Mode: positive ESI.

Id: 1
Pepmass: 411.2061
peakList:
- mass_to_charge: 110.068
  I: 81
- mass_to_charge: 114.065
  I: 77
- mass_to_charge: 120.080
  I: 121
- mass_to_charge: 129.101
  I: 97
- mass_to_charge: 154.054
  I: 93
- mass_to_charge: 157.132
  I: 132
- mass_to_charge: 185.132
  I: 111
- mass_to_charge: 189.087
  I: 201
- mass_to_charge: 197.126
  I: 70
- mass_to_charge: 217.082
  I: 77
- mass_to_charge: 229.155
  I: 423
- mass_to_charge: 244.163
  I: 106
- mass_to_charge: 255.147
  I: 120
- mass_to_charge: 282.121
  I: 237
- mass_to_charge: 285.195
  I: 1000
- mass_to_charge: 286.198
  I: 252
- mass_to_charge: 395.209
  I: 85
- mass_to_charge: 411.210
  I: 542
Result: Unknown. Retention time: 3.6 min.

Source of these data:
Source given for the study: animalia
MS platform: maXis
Preparation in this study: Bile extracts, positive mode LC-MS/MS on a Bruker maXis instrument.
Material: bile
Method: positive mode LC-MS/MS, maXis
Dataset: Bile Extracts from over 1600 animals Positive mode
Keywords: Bile Acids, Animals, Bile Salts
